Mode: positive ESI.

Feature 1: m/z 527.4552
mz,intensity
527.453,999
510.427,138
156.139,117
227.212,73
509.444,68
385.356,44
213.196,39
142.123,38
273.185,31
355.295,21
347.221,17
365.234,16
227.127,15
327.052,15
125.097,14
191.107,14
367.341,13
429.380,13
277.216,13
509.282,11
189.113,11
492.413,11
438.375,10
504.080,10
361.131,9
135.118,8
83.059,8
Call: Losses from the precursor: H2O to 509.444. Tentative formulas, best first: C29H59N4O4+, score 0.56. If right, neutral C29H58N4O4, [M+H]+. If C29H59N4O4+: fragment formulas: 510.427 C29H56N3O4+, 509.444 C29H57N4O3+, 429.380 C23H49N4O3+, 355.295 C20H39N2O3+, 277.216 C18H29O2+, 273.185 C18H25O2+, 227.212 C13H27N2O+, 227.127 C12H19O4+, 213.196 C12H25N2O+, 191.107 C12H15O2+, 189.113 C10H13N4+, 156.139 C9H18NO+, 142.123 C8H16NO+, 135.118 C10H15+, 125.097 C8H13O+, 83.059 C4H7N2+. Elutes at 5.5 min.

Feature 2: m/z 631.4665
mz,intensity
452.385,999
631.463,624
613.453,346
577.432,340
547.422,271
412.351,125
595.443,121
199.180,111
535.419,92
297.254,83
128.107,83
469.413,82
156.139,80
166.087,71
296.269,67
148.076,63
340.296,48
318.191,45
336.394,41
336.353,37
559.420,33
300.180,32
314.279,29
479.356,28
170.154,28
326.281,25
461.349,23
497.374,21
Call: Low-mass fragments fit 156.139 C9H18NO+. Tentative formulas, best first: C32H63N4O8+, score 0.14. Elutes at 5.5 min.

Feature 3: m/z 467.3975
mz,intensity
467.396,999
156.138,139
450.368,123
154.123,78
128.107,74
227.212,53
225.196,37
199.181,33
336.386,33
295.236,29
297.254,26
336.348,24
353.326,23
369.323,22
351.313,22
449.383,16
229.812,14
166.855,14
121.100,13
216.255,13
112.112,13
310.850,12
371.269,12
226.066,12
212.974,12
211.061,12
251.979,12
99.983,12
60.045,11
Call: Tentative formulas, best first: C26H51N4O3+, score 0.55. If right, neutral C26H50N4O3, [M+H]+. If C26H51N4O3+: assigned ions: 450.368 C26H48N3O3+, 369.323 C20H41N4O2+, 351.313 C20H39N4O+, 297.254 C17H33N2O2+, 227.212 C13H27N2O+, 225.196 C13H25N2O+, 199.181 C11H23N2O+, 156.138 C9H18NO+, 154.123 C9H16NO+, 128.107 C7H14NO+, 112.112 C7H14N+, 60.045 C2H6NO+. Elutes at 5.6 min.

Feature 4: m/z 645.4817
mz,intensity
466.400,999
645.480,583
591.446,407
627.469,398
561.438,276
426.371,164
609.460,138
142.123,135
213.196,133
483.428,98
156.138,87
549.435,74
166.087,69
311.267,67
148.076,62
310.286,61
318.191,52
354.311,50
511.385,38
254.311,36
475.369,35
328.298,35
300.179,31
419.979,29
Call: Losses from the precursor: 2 H2O to 609.460. Low-mass fragments fit 142.123 C8H16NO+. Elutes at 5.7 min.

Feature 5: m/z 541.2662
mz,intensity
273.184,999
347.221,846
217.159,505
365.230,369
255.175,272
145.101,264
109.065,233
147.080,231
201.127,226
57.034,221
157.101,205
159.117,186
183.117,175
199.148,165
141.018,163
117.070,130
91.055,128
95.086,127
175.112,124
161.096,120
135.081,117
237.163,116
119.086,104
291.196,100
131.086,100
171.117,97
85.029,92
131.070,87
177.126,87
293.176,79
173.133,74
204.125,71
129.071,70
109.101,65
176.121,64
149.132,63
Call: Tentative composition C27H41O11+. Elutes at 5.9 min.
Peaks: 57.034 C3H5O+ | 85.029 C4H5O2+ | 91.055 C7H7+ | 95.086 C7H11+ | 109.065 C7H9O+ | 109.101 C8H13+ | 117.070 C9H9+ | 119.086 C9H11+ | 129.071 C10H9+ | 131.070 C6H11O3+ | 131.086 C10H11+ | 135.081 C9H11O+ | 141.018 C6H5O4+ | 145.101 C11H13+ | 147.080 C10H11O+ | 149.132 C11H17+ | 157.101 C12H13+ | 159.117 C12H15+ | 161.096 C11H13O+ | 171.117 C13H15+ | 173.133 C13H17+ | 175.112 C12H15O+ | 183.117 C14H15+ | 199.148 C15H19+ | 201.127 C14H17O+ | 217.159 C15H21O+ | 237.163 C18H21+ | 255.175 C18H23O+ | 273.184 C18H25O2+ | 291.196 C18H27O3+ | 293.176 C17H25O4+ | 347.221 C21H31O4+

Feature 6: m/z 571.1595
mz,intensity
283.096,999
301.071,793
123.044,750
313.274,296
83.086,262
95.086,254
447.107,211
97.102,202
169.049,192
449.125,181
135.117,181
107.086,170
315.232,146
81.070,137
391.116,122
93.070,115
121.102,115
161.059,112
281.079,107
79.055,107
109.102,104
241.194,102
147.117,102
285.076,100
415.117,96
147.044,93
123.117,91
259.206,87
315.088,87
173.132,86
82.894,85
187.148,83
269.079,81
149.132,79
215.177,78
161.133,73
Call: Ion C32H27O10+, likely [M+H]+ of C32H26O10; structure open. A better scan would help confirm this. Elutes at 7.3 min.
Peaks: 79.055 C6H7+ | 81.070 C6H9+ | 83.086 C6H11+ | 93.070 C7H9+ | 95.086 C7H11+ | 97.102 C7H13+ | 107.086 C8H11+ | 109.102 C8H13+ | 121.102 C9H13+ | 123.044 C7H7O2+ | 123.117 C9H15+ | 135.117 C10H15+ | 147.044 C9H7O2+ | 147.117 C11H15+ | 161.059 C10H9O2+ | 161.133 C12H17+ | 169.049 C8H9O4+ | 173.132 C13H17+ | 283.096 C17H15O4+ | 285.076 C16H13O5+ | 301.071 C16H13O6+ | 315.088 C17H15O6+ | 415.117 C25H19O6+ | 447.107 C25H19O8+ | 449.125 C25H21O8+

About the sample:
Source: Lathyrus oleraceus
Mass spectrometer: Orbitrap Fusion
Setting: botanical garden, adult live plants
Data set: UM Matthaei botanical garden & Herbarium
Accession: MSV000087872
